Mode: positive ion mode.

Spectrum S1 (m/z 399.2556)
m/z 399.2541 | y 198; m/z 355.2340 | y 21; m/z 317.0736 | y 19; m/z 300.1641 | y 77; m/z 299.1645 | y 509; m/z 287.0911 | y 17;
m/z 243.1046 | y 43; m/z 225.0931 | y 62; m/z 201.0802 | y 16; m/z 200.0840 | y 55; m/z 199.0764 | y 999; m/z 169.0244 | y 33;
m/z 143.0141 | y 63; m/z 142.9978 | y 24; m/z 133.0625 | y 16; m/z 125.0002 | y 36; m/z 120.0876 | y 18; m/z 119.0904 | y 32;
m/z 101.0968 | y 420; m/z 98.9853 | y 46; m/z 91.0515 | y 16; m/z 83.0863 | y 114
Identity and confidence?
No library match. No formula scored well. Fragments with one fitting formula: 101.0968 C6H13O+, 83.0863 C6H11+. Eluted at 295 s.

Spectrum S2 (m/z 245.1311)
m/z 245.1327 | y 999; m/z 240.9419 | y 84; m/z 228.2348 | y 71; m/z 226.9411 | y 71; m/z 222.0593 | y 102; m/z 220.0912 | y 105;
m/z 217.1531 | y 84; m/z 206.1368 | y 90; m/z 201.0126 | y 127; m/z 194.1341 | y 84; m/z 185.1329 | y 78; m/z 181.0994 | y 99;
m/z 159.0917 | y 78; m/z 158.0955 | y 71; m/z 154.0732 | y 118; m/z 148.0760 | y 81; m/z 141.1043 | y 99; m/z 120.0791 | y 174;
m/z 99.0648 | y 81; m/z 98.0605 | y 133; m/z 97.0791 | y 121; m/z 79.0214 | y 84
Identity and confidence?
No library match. No formula scored well. Fragments with one fitting formula: 98.0605 C5H8NO+. Eluted at 305 s.

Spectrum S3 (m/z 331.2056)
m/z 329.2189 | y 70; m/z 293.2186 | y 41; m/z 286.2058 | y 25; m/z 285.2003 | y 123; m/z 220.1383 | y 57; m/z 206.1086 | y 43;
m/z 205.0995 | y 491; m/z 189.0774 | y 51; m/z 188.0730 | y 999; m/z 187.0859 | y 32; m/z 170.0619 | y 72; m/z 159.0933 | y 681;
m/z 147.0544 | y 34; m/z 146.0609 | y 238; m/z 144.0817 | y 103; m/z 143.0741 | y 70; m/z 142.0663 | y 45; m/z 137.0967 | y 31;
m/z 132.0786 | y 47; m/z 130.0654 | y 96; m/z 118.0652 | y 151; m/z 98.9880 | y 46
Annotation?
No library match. No formula scored well. Precursor loses CH2O2 to 285.2003. Fragments with one fitting formula: 130.0654 C9H8N+, 118.0652 C8H8N+. Eluted at 223 s.

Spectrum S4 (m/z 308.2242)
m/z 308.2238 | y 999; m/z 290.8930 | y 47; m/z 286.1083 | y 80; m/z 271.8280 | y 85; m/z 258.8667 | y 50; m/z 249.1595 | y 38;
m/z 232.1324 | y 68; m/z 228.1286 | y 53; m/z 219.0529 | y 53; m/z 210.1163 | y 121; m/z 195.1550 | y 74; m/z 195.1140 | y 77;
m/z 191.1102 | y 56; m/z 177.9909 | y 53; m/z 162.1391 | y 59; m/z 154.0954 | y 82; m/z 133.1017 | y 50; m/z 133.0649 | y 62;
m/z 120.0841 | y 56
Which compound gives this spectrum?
Ion formula probably C18H30NO3+. This scan alone may not settle the call. Eluted at 268 s.

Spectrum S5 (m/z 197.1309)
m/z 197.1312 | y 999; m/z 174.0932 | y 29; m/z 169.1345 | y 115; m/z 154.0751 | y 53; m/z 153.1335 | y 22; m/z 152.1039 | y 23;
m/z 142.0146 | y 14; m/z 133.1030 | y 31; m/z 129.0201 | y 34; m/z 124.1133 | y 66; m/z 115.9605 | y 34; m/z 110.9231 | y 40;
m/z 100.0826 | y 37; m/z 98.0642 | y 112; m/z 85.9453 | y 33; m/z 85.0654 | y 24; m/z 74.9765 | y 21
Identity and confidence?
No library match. No formula scored well. Precursor loses CO to 169.1345. Fragments with one fitting formula: 85.0654 C5H9O+. Eluted at 330 s.

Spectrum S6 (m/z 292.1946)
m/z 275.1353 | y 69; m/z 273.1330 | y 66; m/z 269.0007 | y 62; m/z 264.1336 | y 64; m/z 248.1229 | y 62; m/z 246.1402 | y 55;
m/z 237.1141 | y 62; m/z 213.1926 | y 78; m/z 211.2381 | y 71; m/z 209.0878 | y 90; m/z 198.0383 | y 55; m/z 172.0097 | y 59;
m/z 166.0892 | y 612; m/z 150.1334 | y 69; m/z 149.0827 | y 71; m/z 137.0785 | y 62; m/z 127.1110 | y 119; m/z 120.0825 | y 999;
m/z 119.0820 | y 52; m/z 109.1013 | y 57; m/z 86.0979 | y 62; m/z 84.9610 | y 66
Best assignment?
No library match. Tentative formulas, best first: C14H30NO3S+ 0.15. Eluted at 231 s.

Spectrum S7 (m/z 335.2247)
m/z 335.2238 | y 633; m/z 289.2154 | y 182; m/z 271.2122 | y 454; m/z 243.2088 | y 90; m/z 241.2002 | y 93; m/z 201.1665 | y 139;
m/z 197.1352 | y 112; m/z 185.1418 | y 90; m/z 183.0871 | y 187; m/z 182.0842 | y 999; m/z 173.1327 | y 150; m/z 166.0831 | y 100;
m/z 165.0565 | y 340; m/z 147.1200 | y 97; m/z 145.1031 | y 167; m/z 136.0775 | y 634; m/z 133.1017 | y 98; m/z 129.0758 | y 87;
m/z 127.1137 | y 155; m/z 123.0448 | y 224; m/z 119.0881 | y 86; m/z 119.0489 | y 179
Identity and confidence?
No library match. No formula scored well. Fragments with one fitting formula: 173.1327 C13H17+, 133.1017 C10H13+, 123.0448 C7H7O2+. Eluted at 225 s.

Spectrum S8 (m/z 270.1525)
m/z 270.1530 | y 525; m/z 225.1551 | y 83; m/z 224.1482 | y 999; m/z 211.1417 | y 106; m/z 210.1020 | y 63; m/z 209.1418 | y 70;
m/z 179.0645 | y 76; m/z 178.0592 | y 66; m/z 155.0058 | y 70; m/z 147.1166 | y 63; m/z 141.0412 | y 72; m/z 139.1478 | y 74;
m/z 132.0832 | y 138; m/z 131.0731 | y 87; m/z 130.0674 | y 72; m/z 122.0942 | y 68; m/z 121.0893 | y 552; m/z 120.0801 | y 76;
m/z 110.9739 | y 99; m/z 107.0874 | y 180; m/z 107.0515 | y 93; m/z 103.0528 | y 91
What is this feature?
Ion formula probably C14H24NO2S+. Eluted at 237 s.

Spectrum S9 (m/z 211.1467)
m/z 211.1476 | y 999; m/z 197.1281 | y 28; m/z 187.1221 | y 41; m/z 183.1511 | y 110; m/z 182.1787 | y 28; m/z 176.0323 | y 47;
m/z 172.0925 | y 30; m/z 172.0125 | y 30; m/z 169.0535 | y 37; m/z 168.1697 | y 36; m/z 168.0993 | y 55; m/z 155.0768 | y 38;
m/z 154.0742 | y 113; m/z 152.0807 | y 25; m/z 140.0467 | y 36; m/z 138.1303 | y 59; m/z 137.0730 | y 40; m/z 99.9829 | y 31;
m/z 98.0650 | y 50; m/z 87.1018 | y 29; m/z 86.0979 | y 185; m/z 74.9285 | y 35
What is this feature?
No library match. No formula scored well. Precursor loses CO to 183.1511. Eluted at 351 s.

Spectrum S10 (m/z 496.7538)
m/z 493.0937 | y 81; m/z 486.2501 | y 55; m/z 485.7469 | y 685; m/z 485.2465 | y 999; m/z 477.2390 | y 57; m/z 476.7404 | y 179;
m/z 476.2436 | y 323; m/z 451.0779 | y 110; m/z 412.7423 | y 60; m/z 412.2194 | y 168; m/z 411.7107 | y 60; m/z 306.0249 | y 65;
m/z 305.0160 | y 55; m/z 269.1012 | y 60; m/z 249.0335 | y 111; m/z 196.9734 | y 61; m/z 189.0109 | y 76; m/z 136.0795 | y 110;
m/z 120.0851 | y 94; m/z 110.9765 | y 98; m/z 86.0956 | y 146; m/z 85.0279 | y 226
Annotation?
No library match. No formula scored well. Fragments with one fitting formula: 86.0956 C5H12N+, 85.0279 C4H5O2+. Eluted at 220 s.

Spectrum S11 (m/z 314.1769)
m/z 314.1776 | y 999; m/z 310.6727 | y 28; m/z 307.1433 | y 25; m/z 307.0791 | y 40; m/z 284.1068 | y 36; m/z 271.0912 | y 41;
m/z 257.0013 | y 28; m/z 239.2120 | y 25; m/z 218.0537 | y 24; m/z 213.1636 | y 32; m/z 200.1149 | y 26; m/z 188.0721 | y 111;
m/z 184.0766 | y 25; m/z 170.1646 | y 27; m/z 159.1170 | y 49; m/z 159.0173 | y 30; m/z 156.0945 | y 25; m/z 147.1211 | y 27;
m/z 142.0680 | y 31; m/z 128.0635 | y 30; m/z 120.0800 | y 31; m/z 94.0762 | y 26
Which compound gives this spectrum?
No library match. No formula scored well. Fragments with one fitting formula: 159.1170 C12H15+, 120.0800 C8H10N+. Commonly read as 120.0800 (phenylalanine immonium), though other structures fit. Eluted at 229 s.

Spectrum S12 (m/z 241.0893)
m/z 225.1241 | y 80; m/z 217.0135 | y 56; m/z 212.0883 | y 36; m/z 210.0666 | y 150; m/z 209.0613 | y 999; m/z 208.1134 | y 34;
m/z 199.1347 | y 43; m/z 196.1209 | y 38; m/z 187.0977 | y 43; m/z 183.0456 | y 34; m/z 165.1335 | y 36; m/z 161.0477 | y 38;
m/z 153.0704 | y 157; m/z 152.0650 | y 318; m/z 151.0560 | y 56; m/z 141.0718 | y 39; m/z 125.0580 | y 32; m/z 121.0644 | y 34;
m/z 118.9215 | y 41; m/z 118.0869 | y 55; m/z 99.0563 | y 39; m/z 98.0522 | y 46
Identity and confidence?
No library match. Tentative formulas, best first: C12H17O3S+ 0.53. The first would be C12H16O3S as [M+H]+. Under C12H17O3S+: fragments: 209.0613 C11H13O2S+, 151.0560 C9H11S+. Precursor loses CH4O to 209.0613. Eluted at 218 s.

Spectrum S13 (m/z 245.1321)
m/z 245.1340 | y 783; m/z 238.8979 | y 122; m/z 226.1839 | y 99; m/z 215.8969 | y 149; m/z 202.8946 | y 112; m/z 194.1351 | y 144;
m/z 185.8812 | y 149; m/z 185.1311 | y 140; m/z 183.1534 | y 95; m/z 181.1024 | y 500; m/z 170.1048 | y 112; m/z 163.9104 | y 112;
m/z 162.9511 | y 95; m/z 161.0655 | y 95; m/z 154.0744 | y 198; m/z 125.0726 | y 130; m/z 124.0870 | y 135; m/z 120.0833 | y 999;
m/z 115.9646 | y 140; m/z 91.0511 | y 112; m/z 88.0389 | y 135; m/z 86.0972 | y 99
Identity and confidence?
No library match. No formula scored well. Fragments with one fitting formula: 88.0389 C3H6NO2+, 86.0972 C5H12N+. Eluted at 436 s.

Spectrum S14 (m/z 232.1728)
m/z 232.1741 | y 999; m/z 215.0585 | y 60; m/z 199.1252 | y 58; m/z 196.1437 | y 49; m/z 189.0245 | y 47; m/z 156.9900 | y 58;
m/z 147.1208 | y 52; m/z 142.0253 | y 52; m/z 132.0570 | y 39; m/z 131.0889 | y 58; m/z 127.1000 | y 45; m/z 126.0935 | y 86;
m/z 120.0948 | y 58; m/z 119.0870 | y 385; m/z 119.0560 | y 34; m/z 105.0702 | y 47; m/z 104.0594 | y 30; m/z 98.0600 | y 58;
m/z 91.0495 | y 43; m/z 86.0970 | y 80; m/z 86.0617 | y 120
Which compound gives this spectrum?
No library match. No formula scored well. Fragments with one fitting formula: 86.0970 C5H12N+. Commonly read as 86.0970 (leucine or isoleucine immonium), though other structures fit. Eluted at 222 s.

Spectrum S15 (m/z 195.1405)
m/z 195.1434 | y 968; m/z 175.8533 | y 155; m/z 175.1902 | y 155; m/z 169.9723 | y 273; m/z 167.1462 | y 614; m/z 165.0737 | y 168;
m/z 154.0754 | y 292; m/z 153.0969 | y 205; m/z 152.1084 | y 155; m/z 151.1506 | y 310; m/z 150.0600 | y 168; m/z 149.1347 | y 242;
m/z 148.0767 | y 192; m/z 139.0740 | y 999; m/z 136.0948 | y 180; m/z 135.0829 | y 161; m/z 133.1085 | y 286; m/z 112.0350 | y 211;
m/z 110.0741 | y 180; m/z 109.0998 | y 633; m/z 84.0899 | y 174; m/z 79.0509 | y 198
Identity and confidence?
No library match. No formula scored well. Precursor loses CO to 167.1462, CO2 to 151.1506, CH2O2 to 149.1347. Eluted at 221 s.

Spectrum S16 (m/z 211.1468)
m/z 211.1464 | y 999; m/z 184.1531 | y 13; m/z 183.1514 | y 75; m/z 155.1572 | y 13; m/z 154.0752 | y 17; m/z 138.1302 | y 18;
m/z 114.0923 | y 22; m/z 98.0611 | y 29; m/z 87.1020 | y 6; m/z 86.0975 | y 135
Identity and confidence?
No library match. No formula scored well. Precursor loses CO to 183.1514. Fragments with one fitting formula: 114.0923 C6H12NO+. Eluted at 254 s.

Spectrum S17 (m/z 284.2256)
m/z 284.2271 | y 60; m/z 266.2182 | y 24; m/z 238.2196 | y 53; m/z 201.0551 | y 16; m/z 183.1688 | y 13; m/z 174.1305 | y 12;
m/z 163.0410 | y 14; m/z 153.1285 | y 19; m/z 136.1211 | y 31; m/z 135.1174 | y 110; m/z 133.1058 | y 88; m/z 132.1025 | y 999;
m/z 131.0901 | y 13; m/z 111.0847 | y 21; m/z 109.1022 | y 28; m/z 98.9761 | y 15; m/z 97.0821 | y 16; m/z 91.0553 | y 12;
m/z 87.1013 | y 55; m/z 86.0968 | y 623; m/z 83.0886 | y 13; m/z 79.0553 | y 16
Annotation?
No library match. No formula scored well. Eluted at 245 s.

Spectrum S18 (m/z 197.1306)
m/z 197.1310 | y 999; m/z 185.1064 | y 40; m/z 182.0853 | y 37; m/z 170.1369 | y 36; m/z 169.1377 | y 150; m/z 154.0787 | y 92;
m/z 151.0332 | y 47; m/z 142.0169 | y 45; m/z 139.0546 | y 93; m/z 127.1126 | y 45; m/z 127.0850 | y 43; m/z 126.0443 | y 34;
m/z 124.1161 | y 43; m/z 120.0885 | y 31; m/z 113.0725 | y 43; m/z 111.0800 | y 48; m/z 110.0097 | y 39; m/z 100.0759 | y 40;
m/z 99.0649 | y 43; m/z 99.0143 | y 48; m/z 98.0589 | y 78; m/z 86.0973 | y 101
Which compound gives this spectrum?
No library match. No formula scored well. Fragments with one fitting formula: 127.1126 C8H15O+, 86.0973 C5H12N+. Commonly read as 86.0973 (leucine or isoleucine immonium), though other structures fit. Eluted at 226 s.

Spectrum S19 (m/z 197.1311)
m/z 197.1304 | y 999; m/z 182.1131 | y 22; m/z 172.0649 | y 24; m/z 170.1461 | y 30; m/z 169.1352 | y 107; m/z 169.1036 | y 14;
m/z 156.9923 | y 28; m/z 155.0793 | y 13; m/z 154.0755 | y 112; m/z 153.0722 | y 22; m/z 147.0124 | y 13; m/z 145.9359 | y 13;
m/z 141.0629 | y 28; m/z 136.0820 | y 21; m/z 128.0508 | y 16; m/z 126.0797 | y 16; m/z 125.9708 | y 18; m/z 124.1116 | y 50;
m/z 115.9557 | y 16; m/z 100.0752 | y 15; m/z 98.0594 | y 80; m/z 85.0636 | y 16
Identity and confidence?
Ion formula probably C15H17+. The call may need more than this one scan. Eluted at 264 s.

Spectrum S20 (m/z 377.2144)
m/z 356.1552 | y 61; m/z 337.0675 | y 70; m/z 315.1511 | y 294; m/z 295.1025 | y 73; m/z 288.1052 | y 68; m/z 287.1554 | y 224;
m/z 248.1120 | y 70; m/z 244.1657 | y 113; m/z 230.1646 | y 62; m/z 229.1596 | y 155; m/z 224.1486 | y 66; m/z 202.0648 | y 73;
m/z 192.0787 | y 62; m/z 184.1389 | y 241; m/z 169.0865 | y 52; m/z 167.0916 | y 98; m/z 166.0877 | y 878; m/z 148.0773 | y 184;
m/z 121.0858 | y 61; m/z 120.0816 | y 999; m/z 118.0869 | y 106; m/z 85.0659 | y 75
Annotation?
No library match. No formula scored well. Fragments with one fitting formula: 120.0816 C8H10N+, 118.0869 C5H12NO2+. Commonly read as 120.0816 (phenylalanine immonium), though other structures fit. Eluted at 217 s.

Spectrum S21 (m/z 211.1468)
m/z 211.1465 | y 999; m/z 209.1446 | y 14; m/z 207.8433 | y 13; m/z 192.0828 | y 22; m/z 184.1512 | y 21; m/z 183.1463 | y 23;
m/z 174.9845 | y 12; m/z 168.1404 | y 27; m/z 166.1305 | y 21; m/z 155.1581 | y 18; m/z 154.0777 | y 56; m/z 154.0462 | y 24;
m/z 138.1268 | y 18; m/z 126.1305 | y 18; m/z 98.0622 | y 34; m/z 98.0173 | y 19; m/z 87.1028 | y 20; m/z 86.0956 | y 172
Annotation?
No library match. No formula scored well. Precursor loses HNCO to 168.1404. Eluted at 431 s.

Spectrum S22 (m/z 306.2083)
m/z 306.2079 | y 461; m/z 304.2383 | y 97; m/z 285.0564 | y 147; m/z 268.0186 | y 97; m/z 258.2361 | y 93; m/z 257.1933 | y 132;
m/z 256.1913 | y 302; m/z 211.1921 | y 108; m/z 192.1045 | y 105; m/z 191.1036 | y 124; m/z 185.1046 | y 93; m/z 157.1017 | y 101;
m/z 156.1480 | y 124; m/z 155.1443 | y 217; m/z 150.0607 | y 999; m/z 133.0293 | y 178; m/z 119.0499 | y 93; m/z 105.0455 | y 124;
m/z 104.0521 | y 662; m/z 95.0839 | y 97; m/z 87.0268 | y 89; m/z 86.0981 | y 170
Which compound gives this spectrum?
Ion formula probably C18H28NO3+. This scan alone may not settle the call. Much of the strong signal is not assigned to this ion. Eluted at 246 s.

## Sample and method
Instrument: maXis
Run type: blank
Method: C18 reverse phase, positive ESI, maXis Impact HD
Title: HMP cultures full set
